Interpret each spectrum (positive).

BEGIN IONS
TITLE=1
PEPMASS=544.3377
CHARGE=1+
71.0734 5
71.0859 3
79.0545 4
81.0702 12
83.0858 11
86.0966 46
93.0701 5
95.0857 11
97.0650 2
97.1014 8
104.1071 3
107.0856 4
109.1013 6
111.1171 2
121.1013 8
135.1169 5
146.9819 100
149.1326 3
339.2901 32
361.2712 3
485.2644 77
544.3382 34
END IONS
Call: Probably LPC 18:1, C26H52NO7P, as [M+Na]+. Confidence 0.89. tR 12.8 min.
Peak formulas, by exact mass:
- 544.3382 precursor
- 485.2644 C23H43NaO7P+ loss of C3H9N
- 339.2901 C21H39O3+
- 146.9819 C2H5NaO4P+
- 135.1169 C10H15+
- 121.1013 C9H13+
- 109.1013 C8H13+
- 107.0856 C8H11+
- 97.1014 C7H13+
- 95.0857 C7H11+
- 93.0701 C7H9+
- 86.0966 C5H12N+
- 83.0858 C6H11+
- 81.0702 C6H9+
- 79.0545 C6H7+

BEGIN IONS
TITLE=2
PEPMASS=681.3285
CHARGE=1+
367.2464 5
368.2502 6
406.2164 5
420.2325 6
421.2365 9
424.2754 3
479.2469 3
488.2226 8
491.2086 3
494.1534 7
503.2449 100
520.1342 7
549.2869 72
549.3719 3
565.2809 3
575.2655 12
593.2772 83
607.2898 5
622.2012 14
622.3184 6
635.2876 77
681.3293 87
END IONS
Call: Losses from the precursor: C2H6O to 635.2876, C5H8O4 to 549.2869. Candidate ion formulas, none certain: C39H53O6S2+ (86% of fragment height). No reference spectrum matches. tR 12.8 min.

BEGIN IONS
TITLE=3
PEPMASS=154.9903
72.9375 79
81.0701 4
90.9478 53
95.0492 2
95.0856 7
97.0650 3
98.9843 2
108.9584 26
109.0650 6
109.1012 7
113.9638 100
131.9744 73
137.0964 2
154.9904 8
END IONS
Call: Likely inorganic or metal-containing ion. Confidence 0.80. tR 12.9 min.

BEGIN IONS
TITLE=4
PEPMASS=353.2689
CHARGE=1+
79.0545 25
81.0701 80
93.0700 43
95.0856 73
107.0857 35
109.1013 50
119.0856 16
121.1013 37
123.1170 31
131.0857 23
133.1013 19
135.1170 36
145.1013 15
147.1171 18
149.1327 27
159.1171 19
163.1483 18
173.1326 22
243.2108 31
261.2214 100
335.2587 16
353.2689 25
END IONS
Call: Tentatively the lipid MG 18:3 (C21H36O4, [M+H]+). Confidence 0.57. tR 12.9 min.
Peak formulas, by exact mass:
- 353.2689 precursor
- 335.2587 C21H35O3+ loss of H2O
- 261.2214 C18H29O+ loss of C3H8O3
- 243.2108 C18H27+
- 173.1326 C13H17+
- 163.1483 C12H19+
- 159.1171 C12H15+
- 149.1327 C11H17+
- 147.1171 C11H15+
- 145.1013 C11H13+
- 135.1170 C10H15+
- 133.1013 C10H13+
- 131.0857 C10H11+
- 123.1170 C9H15+
- 121.1013 C9H13+
- 119.0856 C9H11+
- 109.1013 C8H13+
- 107.0857 C8H11+
- 95.0856 C7H11+
- 93.0700 C7H9+
- 81.0701 C6H9+
- 79.0545 C6H7+

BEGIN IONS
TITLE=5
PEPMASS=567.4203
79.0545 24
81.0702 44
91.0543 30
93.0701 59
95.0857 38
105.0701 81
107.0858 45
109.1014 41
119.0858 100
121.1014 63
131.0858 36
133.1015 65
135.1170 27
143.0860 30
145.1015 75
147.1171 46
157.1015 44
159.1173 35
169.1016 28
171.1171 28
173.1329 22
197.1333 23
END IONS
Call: Likely formula C40H54O2 ([M+H]+, ion C40H55O2+). Likely class: Prenol lipids. Confidence 0.85. tR 13.0 min.
Peak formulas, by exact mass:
- 197.1333 C15H17+
- 173.1329 C13H17+
- 171.1171 C13H15+
- 169.1016 C13H13+
- 159.1173 C12H15+
- 157.1015 C12H13+
- 147.1171 C11H15+
- 145.1015 C11H13+
- 143.0860 C11H11+
- 135.1170 C10H15+
- 133.1015 C10H13+
- 131.0858 C10H11+
- 121.1014 C9H13+
- 119.0858 C9H11+
- 109.1014 C8H13+
- 107.0858 C8H11+
- 105.0701 C8H9+
- 95.0857 C7H11+
- 93.0701 C7H9+
- 91.0543 C7H7+
- 81.0702 C6H9+
- 79.0545 C6H7+
Candidates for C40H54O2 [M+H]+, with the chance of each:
- Diatoxanthin, CC(C#CC1=C(C)CC(O)CC1(C)C)=CC=CC(C)=CC=CC=C(C)C=CC=C(C)C=CC1=C(C)CC(O)CC1(C)C 11%
- none of these 89%

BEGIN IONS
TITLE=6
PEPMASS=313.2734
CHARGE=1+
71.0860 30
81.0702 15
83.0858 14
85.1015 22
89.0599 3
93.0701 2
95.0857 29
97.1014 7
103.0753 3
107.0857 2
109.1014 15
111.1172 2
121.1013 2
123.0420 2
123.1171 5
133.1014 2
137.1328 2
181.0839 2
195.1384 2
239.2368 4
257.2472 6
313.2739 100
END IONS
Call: Probably MG 16:0, C19H38O4, as [M+H-H2O]+. Confidence 0.79. tR 13.0 min.
Peak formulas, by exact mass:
- 313.2739 precursor
- 257.2472 C16H33O2+ loss of C3H4O
- 239.2368 C16H31O+ loss of C3H6O2
- 137.1328 C10H17+
- 133.1014 C10H13+
- 123.1171 C9H15+
- 121.1013 C9H13+
- 111.1172 C8H15+
- 109.1014 C8H13+
- 107.0857 C8H11+
- 103.0753 C5H11O2+
- 97.1014 C7H13+
- 95.0857 C7H11+
- 93.0701 C7H9+
- 85.1015 C6H13+
- 83.0858 C6H11+
- 81.0702 C6H9+
- 71.0860 C5H11+

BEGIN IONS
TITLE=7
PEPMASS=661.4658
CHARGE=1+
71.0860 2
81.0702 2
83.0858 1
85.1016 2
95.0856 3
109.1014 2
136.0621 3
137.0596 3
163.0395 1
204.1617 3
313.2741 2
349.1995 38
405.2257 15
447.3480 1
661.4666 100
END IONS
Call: [M+Na]+ of C37H66O8; a weak lead is CCCCCC(O)C=CC1C(O)CC(O)C1CC=CCC(=O)OC(CO)COC(=O)CCCCCCCCCCCCC(C)C or something close to it. Likely class: Fatty Acyls. Confidence 0.51. tR 13.1 min.
Peak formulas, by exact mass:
- 661.4666 precursor
- 405.2257 C21H34NaO6+
- 349.1995 C18H30NaO5+
- 313.2741 C19H37O3+
- 137.0596 C8H9O2+
- 109.1014 C8H13+
- 95.0856 C7H11+
- 85.1016 C6H13+
- 81.0702 C6H9+
- 71.0860 C5H11+
Candidates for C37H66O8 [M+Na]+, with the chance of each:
- CCCCCC(O)C=CC1C(O)CC(O)C1CC=CCC(=O)OCC(O)COC(=O)CCCCCCCCCCCCC(C)C 16%
- CCCCCCCCCCCCCCCC(=O)OCC(O)COC(=O)CC=CCC1C(O)CC(O)C1C=CC(O)CCCCC 9%
- CCCCCC(O)C=CC1C(O)CC(O)C1CC=CCC(=O)OC(CO)COC(=O)CCCCCCCCCCCCC(C)C 3%
- CCCCCCCCCCCCCCCC(=O)OCC(CO)OC(=O)CC=CCC1C(O)CC(O)C1C=CC(O)CCCCC 3%
- none of these 69%

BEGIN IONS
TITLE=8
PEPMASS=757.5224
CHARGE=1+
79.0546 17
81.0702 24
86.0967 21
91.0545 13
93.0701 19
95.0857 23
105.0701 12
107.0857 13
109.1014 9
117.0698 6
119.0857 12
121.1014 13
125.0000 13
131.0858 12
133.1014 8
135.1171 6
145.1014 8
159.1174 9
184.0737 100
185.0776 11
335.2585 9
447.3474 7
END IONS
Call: Fragments with one fitting formula: 159.1174 C12H15+, 145.1014 C11H13+, 135.1171 C10H15+, 133.1014 C10H13+, 131.0858 C10H11+, 121.1014 C9H13+, 119.0857 C9H11+, 117.0698 C9H9+, 109.1014 C8H13+, 107.0857 C8H11+, 105.0701 C8H9+, 95.0857 C7H11+, 93.0701 C7H9+, 91.0545 C7H7+, 86.0967 C5H12N+, 81.0702 C6H9+, 79.0546 C6H7+. No formula scored well. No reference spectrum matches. tR 13.1 min.

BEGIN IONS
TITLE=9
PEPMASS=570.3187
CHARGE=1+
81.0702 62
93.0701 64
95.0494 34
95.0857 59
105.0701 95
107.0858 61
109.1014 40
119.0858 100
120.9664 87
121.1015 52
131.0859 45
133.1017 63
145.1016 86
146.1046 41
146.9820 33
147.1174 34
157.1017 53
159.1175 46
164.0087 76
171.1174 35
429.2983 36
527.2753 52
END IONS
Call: Tentatively the lipid PE 22:2 (C27H50NO8P, [M+Na]+). A better scan would help confirm this. Confidence 0.60. tR 13.1 min.
Peak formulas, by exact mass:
- 527.2753 C25H45NaO8P+ loss of C2H5N
- 171.1174 C13H15+
- 164.0087 C2H8NNaO4P+
- 159.1175 C12H15+
- 157.1017 C12H13+
- 147.1174 C11H15+
- 146.9820 C2H5NaO4P+
- 145.1016 C11H13+
- 133.1017 C10H13+
- 131.0859 C10H11+
- 121.1015 C9H13+
- 119.0858 C9H11+
- 109.1014 C8H13+
- 107.0858 C8H11+
- 105.0701 C8H9+
- 95.0857 C7H11+
- 95.0494 C6H7O+
- 93.0701 C7H9+
- 81.0702 C6H9+

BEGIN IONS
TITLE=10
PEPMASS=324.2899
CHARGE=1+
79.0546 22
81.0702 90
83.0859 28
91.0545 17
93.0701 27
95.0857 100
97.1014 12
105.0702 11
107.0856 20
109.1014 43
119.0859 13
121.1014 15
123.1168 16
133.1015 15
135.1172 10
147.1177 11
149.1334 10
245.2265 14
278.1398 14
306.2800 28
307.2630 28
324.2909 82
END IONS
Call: Likely formula C20H37NO2 ([M+H]+, ion C20H38NO2+). Confidence 0.97. tR 13.2 min.
Peak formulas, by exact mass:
- 324.2909 precursor
- 307.2630 C20H35O2+ loss of NH3
- 306.2800 C20H36NO+ loss of H2O
- 245.2265 C18H29+ loss of C2H9NO2
- 149.1334 C11H17+
- 147.1177 C11H15+
- 135.1172 C10H15+
- 133.1015 C10H13+
- 123.1168 C9H15+
- 121.1014 C9H13+
- 119.0859 C9H11+
- 109.1014 C8H13+
- 107.0856 C8H11+
- 105.0702 C8H9+
- 97.1014 C7H13+
- 95.0857 C7H11+
- 93.0701 C7H9+
- 91.0545 C7H7+
- 83.0859 C6H11+
- 81.0702 C6H9+
- 79.0546 C6H7+

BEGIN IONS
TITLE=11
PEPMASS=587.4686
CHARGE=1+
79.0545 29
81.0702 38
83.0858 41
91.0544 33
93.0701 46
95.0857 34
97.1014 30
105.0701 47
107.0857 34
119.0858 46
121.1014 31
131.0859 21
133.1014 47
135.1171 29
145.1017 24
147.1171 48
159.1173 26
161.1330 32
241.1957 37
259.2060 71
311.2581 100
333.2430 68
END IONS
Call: Best ion formula, uncertain: C37H63O5+. Confidence 0.56. tR 13.2 min.
Peak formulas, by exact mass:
- 333.2430 C21H33O3+
- 311.2581 C19H35O3+
- 259.2060 C18H27O+
- 241.1957 C18H25+
- 161.1330 C12H17+
- 159.1173 C12H15+
- 147.1171 C11H15+
- 145.1017 C11H13+
- 135.1171 C10H15+
- 133.1014 C10H13+
- 131.0859 C10H11+
- 121.1014 C9H13+
- 119.0858 C9H11+
- 107.0857 C8H11+
- 105.0701 C8H9+
- 97.1014 C7H13+
- 95.0857 C7H11+
- 93.0701 C7H9+
- 91.0544 C7H7+
- 83.0858 C6H11+
- 81.0702 C6H9+
- 79.0545 C6H7+

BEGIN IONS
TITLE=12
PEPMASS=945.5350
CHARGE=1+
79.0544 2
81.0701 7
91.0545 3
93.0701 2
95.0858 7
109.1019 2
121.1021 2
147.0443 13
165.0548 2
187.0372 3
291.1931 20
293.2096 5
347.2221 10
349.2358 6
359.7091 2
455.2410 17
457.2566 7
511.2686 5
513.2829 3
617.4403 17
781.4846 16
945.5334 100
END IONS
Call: Fragments with one fitting formula: 121.1021 C9H13+, 109.1019 C8H13+, 95.0858 C7H11+, 93.0701 C7H9+, 91.0545 C7H7+, 81.0701 C6H9+, 79.0544 C6H7+. No formula scored well. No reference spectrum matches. tR 13.3 min.

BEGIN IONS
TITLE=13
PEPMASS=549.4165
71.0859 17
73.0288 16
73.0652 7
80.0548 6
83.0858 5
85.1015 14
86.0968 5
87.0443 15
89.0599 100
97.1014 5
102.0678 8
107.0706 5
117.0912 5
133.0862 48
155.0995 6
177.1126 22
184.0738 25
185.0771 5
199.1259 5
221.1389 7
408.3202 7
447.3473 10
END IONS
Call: Fragments with one fitting formula: 133.0862 C6H13O3+, 97.1014 C7H13+, 89.0599 C4H9O2+, 87.0443 C4H7O2+, 86.0968 C5H12N+, 85.1015 C6H13+, 83.0858 C6H11+, 73.0652 C4H9O+, 73.0288 C3H5O2+, 71.0859 C5H11+. Commonly read as 133.0862 (polyethylene glycol unit), 89.0599 (polyethylene glycol unit), though other structures fit. No formula scored well. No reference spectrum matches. tR 13.3 min.

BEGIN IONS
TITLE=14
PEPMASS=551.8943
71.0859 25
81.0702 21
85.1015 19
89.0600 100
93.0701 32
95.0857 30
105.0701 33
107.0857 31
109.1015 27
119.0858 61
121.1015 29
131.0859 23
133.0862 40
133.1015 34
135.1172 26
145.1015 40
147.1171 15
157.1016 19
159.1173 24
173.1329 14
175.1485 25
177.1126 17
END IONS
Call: Fragments with one fitting formula: 173.1329 C13H17+, 159.1173 C12H15+, 157.1016 C12H13+, 147.1171 C11H15+, 145.1015 C11H13+, 135.1172 C10H15+, 133.1015 C10H13+, 133.0862 C6H13O3+, 131.0859 C10H11+, 121.1015 C9H13+, 119.0858 C9H11+, 109.1015 C8H13+, 107.0857 C8H11+, 105.0701 C8H9+, 95.0857 C7H11+, 93.0701 C7H9+, 89.0600 C4H9O2+, 85.1015 C6H13+, 81.0702 C6H9+, 71.0859 C5H11+. Commonly read as 133.0862 (polyethylene glycol unit), 89.0600 (polyethylene glycol unit), though other structures fit. No formula scored well. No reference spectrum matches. tR 13.4 min.

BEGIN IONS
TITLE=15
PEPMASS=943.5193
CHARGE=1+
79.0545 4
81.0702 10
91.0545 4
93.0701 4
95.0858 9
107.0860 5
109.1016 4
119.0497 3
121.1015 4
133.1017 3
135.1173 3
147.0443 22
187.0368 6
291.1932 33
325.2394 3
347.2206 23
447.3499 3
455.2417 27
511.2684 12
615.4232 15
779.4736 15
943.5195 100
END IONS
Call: Fragments with one fitting formula: 135.1173 C10H15+, 133.1017 C10H13+, 121.1015 C9H13+, 109.1016 C8H13+, 107.0860 C8H11+, 95.0858 C7H11+, 93.0701 C7H9+, 91.0545 C7H7+, 81.0702 C6H9+, 79.0545 C6H7+. No formula scored well. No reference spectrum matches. tR 13.4 min.

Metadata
Study organism: Solanum lycopersicum
Acquired on: Q Exactive
Sample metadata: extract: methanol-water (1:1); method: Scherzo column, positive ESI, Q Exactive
Project: Tomato Endophyte Positive Mode
Tags: Tomato, Endophyte
